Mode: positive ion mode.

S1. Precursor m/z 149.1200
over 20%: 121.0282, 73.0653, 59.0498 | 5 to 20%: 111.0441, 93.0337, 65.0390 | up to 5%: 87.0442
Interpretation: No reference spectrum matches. Formula: undetermined. Elutes at 14.0 min.

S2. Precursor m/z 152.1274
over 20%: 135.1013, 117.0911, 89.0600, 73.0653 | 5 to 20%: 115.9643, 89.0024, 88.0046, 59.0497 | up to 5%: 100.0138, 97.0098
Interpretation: Tentatively 2-(2-Ethoxyethoxy)ethanol, CCOCCOCCO (C6H14O3, [M+NH4]+). Class: Organooxygen compounds. Elutes at 14.1 min.
Peaks:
59.0497 = C3H7O+
73.0653 = C4H9O+
89.0600 = C4H9O2+
117.0911 = C6H13O2+
135.1013 = C6H15O3+
Chance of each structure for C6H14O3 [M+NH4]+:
2-(2-Ethoxyethoxy)ethanol, CCOCCOCCO: 0.64
other: 0.36

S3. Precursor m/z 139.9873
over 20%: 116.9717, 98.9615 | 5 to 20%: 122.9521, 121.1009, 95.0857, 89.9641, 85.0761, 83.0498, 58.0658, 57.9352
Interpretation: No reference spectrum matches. Formula: undetermined. Elutes at 14.1 min.

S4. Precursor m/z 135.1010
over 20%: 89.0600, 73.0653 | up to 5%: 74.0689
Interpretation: Likely 2-(2-Ethoxyethoxy)ethanol, CCOCCOCCO (C6H14O3, [M+H]+). Elutes at 14.1 min.
Peaks:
73.0653 = C4H9O+ (piece *CCOCC)
89.0600 = C4H9O2+
Chance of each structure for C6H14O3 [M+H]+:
2-(2-Ethoxyethoxy)ethanol, CCOCCOCCO: 0.80
other: 0.20

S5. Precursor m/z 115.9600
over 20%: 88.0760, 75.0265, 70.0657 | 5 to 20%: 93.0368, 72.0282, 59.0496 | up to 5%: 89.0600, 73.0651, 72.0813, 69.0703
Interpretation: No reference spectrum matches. Formula: undetermined. Elutes at 14.1 min.

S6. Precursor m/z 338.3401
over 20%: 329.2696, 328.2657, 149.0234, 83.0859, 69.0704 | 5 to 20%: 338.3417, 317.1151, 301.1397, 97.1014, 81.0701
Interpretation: Ion formula C22H44NO+; adduct and structure open. Much of the strong signal is not assigned to this ion. Elutes at 14.1 min.

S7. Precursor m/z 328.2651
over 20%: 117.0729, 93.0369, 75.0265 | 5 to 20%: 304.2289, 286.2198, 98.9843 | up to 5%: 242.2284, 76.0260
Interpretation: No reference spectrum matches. Tentative formulas, best first: C19H38NOS+ 0.32. Neutral losses: C3H6 to 286.2198. Elutes at 14.1 min.

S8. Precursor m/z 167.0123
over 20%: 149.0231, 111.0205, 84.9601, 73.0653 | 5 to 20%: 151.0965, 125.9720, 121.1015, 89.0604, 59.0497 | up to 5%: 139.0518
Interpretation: Reads as inorganic or metal-containing ion. A better scan would help confirm this. Elutes at 14.1 min.

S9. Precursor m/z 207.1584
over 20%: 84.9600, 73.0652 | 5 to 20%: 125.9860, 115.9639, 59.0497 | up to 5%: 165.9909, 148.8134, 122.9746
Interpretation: Ion C10H23O4+, likely [M+H]+ of C10H22O4; structure open. A better scan would help confirm this. Elutes at 14.1 min.
Peaks:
59.0497 = C3H7O+
73.0652 = C4H9O+
Chance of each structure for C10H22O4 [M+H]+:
COCC(C)OCC(C)OCC(C)O: 0.39
2-[2-(2-methoxypropoxy)propoxy]propan-1-ol, COC(C)COC(C)COC(C)CO: 0.09
2-[1-(1-methoxypropan-2-yloxy)propan-2-yloxy]propan-1-ol, COCC(C)OCC(C)OC(C)CO: 0.03
1-[1-(2-methoxypropoxy)propan-2-yloxy]propan-2-ol, COC(C)COCC(C)OCC(C)O: 0.03
other: 0.46

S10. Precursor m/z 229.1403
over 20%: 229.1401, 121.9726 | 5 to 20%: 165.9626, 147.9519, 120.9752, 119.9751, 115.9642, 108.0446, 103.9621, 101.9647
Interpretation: Reads as inorganic or metal-containing ion. Elutes at 14.2 min.

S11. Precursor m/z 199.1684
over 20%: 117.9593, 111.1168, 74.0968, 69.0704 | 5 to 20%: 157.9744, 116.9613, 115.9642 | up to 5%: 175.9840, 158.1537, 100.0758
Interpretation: Ion C12H23O2+, likely [M+H]+ of C12H22O2; structure open. Much of the strong signal is not assigned to this ion. Elutes at 14.2 min.

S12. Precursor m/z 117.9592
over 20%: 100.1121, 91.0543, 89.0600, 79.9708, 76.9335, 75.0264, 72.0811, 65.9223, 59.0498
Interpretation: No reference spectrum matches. Formula: undetermined. Elutes at 14.2 min.

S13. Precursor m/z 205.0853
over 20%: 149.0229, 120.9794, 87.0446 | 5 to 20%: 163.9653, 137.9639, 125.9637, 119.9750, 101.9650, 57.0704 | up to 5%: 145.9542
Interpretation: Tentative composition C12H13O3+. Elutes at 14.2 min.
Peaks:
57.0704 = C4H9+
87.0446 = C4H7O2+
149.0229 = C8H5O3+
Chance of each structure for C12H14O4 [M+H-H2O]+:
Monobutyl phthalate, CCCCOC(=O)c1ccccc1C(=O)O: 0.29
other: 0.71

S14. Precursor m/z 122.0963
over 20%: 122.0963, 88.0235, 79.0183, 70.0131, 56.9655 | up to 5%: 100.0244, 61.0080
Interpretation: Tentative composition C8H12N+. The call may need more than this one scan. Much of the strong signal is not assigned to this ion. Elutes at 14.2 min.

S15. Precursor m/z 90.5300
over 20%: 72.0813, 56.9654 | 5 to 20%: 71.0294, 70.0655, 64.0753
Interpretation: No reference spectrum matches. Formula: undetermined. Elutes at 14.2 min.

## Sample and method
The study covers: Bacteria, Fungi
Instrument: Q Exactive Plus
Setting: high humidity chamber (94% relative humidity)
Material: building material coupon swab
Title: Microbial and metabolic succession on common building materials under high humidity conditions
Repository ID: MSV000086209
